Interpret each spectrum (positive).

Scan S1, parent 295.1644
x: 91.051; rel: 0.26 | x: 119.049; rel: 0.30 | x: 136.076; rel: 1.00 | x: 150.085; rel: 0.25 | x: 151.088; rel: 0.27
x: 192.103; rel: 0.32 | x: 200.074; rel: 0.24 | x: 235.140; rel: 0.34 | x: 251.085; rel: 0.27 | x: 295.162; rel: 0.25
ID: The ion is C15H23N2O4+. This scan alone may not settle the call. Retention time: 2.1 min.

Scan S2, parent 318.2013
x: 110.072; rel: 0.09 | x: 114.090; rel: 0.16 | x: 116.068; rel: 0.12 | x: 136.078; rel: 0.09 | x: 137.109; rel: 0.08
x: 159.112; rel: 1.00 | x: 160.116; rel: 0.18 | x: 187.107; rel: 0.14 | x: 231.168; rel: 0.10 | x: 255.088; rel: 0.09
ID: Tentative composition C14H28N3O5+. This scan alone may not settle the call. Retention time: 2.1 min.
Annotated peaks: 114.090: C6H12NO+; 159.112: C7H15N2O2+; 187.107: C8H15N2O3+

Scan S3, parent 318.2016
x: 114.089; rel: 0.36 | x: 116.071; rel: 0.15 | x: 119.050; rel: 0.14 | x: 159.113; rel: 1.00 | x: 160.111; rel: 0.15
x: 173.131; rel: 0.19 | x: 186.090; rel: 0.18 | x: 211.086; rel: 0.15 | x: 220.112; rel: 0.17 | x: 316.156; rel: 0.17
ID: Tentative composition C14H28N3O5+. This scan alone may not settle the call. Retention time: 2.2 min.

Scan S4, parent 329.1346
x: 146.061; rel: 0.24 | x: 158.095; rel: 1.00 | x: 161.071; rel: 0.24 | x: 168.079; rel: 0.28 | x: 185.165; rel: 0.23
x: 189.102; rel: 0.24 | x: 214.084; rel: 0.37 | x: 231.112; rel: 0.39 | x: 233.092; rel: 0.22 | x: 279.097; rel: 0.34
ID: Likely formula C14H20N2O7 ([M+H]+, ion C14H21N2O7+). This scan alone may not settle the call. Retention time: 2.3 min.
Possible structures for C14H20N2O7 [M+H]+ (probability): 0.17 CC=C(NC1=C(OC)C(=NCC(=O)O)CC(O)(CO)C1)C(=O)O; 0.06 COC1=C(NC(C(=O)O)C(C)O)C=C(CO)CC1=NCC(=O)O (in silico); 0.77 other
Annotated peaks: 146.061: C9H8NO+; 158.095: C11H12N+; 161.071: C9H9N2O+; 189.102: C11H13N2O+; 214.084: C10H14O5+•; 231.112: C13H15N2O2+ loss of CH6O5; 233.092: C12H13N2O3+ loss of C2H8O4; 279.097: C13H15N2O5+ loss of CH6O2

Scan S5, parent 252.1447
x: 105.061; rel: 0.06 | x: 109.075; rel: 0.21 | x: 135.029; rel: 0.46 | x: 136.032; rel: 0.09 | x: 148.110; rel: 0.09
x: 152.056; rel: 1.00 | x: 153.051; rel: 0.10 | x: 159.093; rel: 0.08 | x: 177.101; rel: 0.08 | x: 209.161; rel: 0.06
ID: Small ions: 109.075 C6H9N2+. Retention time: 2.3 min.

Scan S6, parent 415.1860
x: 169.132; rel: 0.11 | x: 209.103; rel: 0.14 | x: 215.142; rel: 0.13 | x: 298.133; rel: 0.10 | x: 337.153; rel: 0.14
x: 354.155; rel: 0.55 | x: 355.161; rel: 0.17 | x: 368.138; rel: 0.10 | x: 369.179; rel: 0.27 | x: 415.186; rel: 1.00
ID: Tentative composition C22H27N2O6+. Retention time: 2.3 min.
Annotated peaks: 215.142: C15H19O+; 337.153: C20H21N2O3+ loss of C2H6O3; 354.155: C20H22N2O4+•; 369.179: C21H25N2O4+ loss of CH2O2; 415.186: C22H27N2O6+ (precursor)

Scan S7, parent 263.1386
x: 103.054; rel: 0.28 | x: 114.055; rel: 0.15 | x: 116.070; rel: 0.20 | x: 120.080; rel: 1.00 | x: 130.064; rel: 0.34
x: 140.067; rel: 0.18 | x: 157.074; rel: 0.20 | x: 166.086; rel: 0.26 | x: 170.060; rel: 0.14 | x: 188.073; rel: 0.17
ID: Tentative composition C14H19N2O3+. Likely class: Carboxylic acids and derivatives. Retention time: 2.3 min.
Annotated peaks: 103.054: C8H7+; 114.055: C5H8NO2+; 116.070: C5H10NO2+; 120.080: C8H10N+; 130.064: C9H8N+; 166.086: C9H12NO2+ loss of C5H7NO; 170.060: C11H8NO+ loss of C3H11NO2

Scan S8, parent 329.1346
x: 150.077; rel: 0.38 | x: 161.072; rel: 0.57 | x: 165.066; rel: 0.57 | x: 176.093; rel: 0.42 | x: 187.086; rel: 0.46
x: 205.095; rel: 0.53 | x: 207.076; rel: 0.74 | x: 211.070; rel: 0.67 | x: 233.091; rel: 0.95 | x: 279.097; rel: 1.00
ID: Reads as calcium adduct ion (CaC10H27NO8+). Retention time: 2.4 min.

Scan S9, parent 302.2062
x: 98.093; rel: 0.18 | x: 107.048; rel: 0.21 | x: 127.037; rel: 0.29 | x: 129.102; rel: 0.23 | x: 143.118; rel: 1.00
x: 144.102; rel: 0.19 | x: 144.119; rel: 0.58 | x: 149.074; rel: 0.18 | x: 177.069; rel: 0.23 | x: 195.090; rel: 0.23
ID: Tentative composition C14H28N3O4+. This scan alone may not settle the call. Retention time: 2.4 min.

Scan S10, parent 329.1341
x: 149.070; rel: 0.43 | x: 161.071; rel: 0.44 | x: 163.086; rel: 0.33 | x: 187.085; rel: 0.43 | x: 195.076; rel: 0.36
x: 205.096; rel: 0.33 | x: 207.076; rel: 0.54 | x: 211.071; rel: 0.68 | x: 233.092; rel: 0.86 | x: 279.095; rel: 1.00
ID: Likely formula C14H20N2O7 ([M+H]+, ion C14H21N2O7+). Retention time: 2.4 min.
Possible structures for C14H20N2O7 [M+H]+ (probability): 0.21 CC=C(NC1=C(OC)C(=NCC(=O)O)CC(O)(CO)C1)C(=O)O; 0.07 COC1=C(NC(C(=O)O)C(C)O)C=C(CO)CC1=NCC(=O)O (in silico); 0.72 other
Annotated peaks: 149.070: C8H9N2O+; 161.071: C9H9N2O+; 163.086: C9H11N2O+; 195.076: C9H11N2O3+; 205.096: C11H13N2O2+; 207.076: C10H11N2O3+; 211.071: C9H11N2O4+; 233.092: C12H13N2O3+ loss of C2H8O4

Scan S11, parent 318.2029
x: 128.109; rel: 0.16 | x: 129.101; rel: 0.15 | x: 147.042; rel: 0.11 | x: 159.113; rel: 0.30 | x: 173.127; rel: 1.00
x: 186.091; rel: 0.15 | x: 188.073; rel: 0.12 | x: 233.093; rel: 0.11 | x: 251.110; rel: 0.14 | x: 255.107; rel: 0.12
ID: Likely formula C14H27N3O5 ([M+H]+, ion C14H28N3O5+). This scan alone may not settle the call. Retention time: 2.4 min.
Possible structures for C14H27N3O5 [M+H]+ (probability): 0.14 Ser-Leu-Val, CC(C)CC(NC(=O)C(N)CO)C(=O)NC(C(=O)O)C(C)C; 0.07 Leu-Ser-Val, CC(C)CC(N)C(=O)NC(CO)C(=O)NC(C(=O)O)C(C)C; 0.05 Ser-Ile-Val, CCC(C)C(NC(=O)C(N)CO)C(=O)NC(C(=O)O)C(C)C; 0.74 other
Annotated peaks: 147.042: C7H5N3O+•; 159.113: C7H15N2O2+; 173.127: C8H17N2O2+; 186.091: C12H12NO+

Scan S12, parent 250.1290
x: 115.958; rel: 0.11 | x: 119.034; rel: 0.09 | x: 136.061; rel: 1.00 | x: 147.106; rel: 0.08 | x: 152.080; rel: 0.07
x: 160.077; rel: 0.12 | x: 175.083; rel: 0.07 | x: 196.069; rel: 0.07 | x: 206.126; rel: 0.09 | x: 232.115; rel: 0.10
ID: Small ions: 136.061 C5H6N5+, 119.034 C4H7O4+. Possible markers: 136.061 (protonated adenine). Ranked ion formulas (unconfirmed): C11H16N5O2+, score 0.18. Retention time: 2.5 min.

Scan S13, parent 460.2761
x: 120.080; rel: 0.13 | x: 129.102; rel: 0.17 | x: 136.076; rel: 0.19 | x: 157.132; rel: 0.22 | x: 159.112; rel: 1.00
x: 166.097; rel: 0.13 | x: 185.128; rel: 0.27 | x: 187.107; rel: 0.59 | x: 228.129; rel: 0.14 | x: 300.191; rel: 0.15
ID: Likely formula C20H37N5O7 ([M+H]+, ion C20H38N5O7+). This scan alone may not settle the call. Retention time: 2.5 min.
Annotated peaks: 120.080: C8H10N+; 129.102: C6H13N2O+; 136.076: C8H10NO+; 159.112: C7H15N2O2+; 166.097: C8H12N3O+; 185.128: C9H17N2O2+; 187.107: C8H15N2O3+; 300.191: C14H26N3O4+

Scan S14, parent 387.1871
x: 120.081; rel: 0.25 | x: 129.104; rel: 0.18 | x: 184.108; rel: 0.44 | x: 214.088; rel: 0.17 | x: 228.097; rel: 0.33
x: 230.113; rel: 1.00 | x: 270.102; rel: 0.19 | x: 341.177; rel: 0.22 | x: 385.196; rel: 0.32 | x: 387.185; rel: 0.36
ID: Tentative composition C16H27N4O7+. Retention time: 2.5 min.
Annotated peaks: 120.081: C8H10N+; 184.108: C8H14N3O2+; 228.097: C9H14N3O4+; 230.113: C9H16N3O4+; 387.185: C16H27N4O7+ (precursor)

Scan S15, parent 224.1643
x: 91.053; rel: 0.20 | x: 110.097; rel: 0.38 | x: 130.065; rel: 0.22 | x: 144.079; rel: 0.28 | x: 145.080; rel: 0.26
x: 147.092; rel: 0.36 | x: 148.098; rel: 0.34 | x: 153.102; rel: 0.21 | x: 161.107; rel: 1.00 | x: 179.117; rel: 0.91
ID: Tentative composition C13H22NO2+. Some main peaks are unassigned, so the spectrum may be mixed. Retention time: 2.6 min.

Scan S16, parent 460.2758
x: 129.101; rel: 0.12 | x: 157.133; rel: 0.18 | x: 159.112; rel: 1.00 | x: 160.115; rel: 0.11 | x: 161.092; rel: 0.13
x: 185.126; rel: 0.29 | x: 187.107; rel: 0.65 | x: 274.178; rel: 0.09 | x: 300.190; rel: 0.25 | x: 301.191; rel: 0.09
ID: Likely formula C20H37N5O7 ([M+H]+, ion C20H38N5O7+). Retention time: 2.6 min.
Possible structures for C20H37N5O7 [M+H]+ (probability): 0.08 CC(C)CC(NC(=O)C(NC(=O)C(N)CO)C(C)C)C(=O)NC(C)C(=O)NC(C)C(=O)O (in silico); 0.04 CC(C)CC(NC(=O)C(C)NC(=O)C(NC(=O)C(N)CO)C(C)C)C(=O)NC(C)C(=O)O (in silico); 0.88 other
Annotated peaks: 129.101: C6H13N2O+; 157.133: C8H17N2O+; 159.112: C7H15N2O2+; 161.092: C6H13N2O3+; 187.107: C8H15N2O3+; 300.190: C14H26N3O4+

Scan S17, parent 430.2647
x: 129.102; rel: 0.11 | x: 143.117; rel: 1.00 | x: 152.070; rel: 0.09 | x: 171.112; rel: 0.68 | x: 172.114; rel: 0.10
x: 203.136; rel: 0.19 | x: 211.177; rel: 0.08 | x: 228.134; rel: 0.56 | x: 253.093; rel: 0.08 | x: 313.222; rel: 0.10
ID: Small ions: 171.112 C8H15N2O2+, 152.070 C8H10NO2+, 129.102 C6H13N2O+. Retention time: 2.6 min.

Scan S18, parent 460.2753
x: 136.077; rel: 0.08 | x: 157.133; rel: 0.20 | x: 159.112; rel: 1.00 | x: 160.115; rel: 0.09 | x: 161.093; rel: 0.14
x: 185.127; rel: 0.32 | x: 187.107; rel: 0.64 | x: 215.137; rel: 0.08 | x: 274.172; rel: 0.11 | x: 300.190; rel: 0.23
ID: Likely formula C20H37N5O7 ([M+H]+, ion C20H38N5O7+). Retention time: 2.6 min.
Possible structures for C20H37N5O7 [M+H]+ (probability): 0.08 CC(C)CC(NC(=O)C(NC(=O)C(N)CO)C(C)C)C(=O)NC(C)C(=O)NC(C)C(=O)O (in silico); 0.04 CC(C)CC(NC(=O)C(C)NC(=O)C(NC(=O)C(N)CO)C(C)C)C(=O)NC(C)C(=O)O (in silico); 0.88 other
Annotated peaks: 157.133: C8H17N2O+; 159.112: C7H15N2O2+; 187.107: C8H15N2O3+

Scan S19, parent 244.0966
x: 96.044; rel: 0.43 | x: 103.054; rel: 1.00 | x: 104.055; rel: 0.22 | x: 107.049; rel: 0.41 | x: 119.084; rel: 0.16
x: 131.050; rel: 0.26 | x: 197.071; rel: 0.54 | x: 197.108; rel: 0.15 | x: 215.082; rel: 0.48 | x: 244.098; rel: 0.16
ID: Likely formula C14H13NO3 ([M+H]+, ion C14H14NO3+). Some main peaks are unassigned, so the spectrum may be mixed. Retention time: 2.6 min.

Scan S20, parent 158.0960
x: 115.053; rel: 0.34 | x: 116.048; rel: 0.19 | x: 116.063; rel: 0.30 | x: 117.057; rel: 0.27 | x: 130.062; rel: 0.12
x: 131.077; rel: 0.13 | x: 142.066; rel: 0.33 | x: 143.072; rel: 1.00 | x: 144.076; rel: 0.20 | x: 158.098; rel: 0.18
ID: Likely formula C11H11N ([M+H]+, ion C11H12N+). This scan alone may not settle the call. Retention time: 2.7 min.
Annotated peaks: 115.053: C9H7+ loss of C2H5N; 117.057: C8H7N+•; 143.072: C10H9N+•

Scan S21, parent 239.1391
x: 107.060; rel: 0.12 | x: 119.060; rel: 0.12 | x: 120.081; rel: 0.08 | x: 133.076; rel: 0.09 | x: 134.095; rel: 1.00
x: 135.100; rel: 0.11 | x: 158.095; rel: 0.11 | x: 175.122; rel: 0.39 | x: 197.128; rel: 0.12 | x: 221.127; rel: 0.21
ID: Tentative composition C12H19N2O3+. Retention time: 2.7 min.
Annotated peaks: 107.060: C6H7N2+; 119.060: C7H7N2+; 120.081: C8H10N+; 133.076: C8H9N2+; 134.095: C9H12N+; 175.122: C11H15N2+ loss of CH2O2 + H2O; 197.128: C10H17N2O2+ loss of C2H2O

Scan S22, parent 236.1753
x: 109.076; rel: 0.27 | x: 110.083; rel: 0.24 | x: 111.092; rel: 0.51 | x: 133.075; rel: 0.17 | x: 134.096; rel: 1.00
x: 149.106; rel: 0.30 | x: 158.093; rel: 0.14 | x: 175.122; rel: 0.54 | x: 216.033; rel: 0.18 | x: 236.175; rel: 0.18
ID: Small ions: 134.096 C9H12N+, 109.076 C6H9N2+. Retention time: 2.7 min.

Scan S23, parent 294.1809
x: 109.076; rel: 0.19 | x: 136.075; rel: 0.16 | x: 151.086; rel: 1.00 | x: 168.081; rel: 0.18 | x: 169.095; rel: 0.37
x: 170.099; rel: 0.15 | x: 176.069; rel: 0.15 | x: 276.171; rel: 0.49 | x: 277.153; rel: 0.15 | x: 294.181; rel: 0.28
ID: Likely formula C15H23N3O3 ([M+H]+, ion C15H24N3O3+). Retention time: 2.8 min.
Annotated peaks: 109.076: C6H9N2+; 136.075: C8H10NO+; 151.086: C8H11N2O+; 276.171: C15H22N3O2+ loss of H2O; 277.153: C15H21N2O3+ loss of NH3; 294.181: C15H24N3O3+ (precursor)

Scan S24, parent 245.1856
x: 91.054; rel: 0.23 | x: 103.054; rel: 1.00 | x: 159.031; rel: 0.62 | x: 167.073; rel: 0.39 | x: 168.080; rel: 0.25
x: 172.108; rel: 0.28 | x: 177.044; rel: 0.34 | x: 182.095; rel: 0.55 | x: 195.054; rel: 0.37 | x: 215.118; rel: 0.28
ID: Tentative composition C12H25N2O3+. This scan alone may not settle the call. Some main peaks are unassigned, so the spectrum may be mixed. Retention time: 2.8 min.

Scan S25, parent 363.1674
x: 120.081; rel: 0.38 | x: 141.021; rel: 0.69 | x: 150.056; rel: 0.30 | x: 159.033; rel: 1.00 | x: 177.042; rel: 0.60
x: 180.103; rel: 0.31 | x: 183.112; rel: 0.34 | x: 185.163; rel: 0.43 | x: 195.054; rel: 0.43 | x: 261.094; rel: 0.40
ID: Not annotated. Retention time: 2.8 min.

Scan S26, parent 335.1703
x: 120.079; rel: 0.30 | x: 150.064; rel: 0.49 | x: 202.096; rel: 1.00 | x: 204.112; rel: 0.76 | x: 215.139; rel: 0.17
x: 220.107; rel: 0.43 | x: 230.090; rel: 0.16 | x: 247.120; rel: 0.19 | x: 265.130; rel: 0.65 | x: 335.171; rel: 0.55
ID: No confident match or formula. Retention time: 2.8 min.

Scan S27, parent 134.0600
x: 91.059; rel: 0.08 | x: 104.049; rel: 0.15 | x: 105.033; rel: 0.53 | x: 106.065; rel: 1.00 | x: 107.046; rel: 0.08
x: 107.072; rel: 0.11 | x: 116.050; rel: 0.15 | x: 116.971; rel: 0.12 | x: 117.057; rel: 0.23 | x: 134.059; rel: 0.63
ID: Likely formula C8H7NO ([M+H]+, ion C8H8NO+). This scan alone may not settle the call. Retention time: 2.9 min.
Possible structures for C8H7NO [M+H]+ (probability): 0.16 2-Oxindole, O=C1Cc2ccccc2N1; 0.04 3-hydroxyindole, Oc1c[nH]c2ccccc12; 0.80 other
Annotated peaks: 104.049: C7H6N+ loss of CH2O; 105.033: C7H5O+ loss of CH3N; 106.065: C7H8N+ loss of CO; 117.057: C8H7N+•; 134.059: C8H8NO+ (precursor)

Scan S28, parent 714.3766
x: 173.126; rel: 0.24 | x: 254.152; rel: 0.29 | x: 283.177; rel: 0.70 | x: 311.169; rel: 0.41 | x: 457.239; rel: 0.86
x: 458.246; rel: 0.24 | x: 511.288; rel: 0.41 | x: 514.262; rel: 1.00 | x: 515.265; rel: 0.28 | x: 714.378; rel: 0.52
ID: Likely formula C30H51N9O11 ([M+H]+, ion C30H52N9O11+). Retention time: 2.9 min.
Annotated peaks: 254.152: C15H18N4+•; 283.177: C13H23N4O3+; 311.169: C13H27O8+; 714.378: C30H52N9O11+ (precursor)

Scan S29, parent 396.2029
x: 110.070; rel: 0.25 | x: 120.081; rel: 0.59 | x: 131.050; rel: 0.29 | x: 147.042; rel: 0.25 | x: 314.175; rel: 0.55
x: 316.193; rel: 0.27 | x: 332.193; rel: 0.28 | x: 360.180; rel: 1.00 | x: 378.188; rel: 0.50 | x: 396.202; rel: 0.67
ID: Tentative composition C20H30NO7+. This scan alone may not settle the call. Retention time: 2.9 min.

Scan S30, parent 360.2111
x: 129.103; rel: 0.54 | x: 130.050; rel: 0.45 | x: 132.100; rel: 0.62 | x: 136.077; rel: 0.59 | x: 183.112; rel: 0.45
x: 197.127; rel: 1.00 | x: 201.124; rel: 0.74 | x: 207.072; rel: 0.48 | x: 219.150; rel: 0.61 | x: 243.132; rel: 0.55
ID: Tentative composition C16H30N3O6+. This scan alone may not settle the call. Retention time: 2.9 min.

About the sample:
The study covers: Homo sapiens, Rattus norvegicus
MS platform: maXis
Preparation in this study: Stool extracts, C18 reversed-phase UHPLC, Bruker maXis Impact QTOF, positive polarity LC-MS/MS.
Material: stool
Method: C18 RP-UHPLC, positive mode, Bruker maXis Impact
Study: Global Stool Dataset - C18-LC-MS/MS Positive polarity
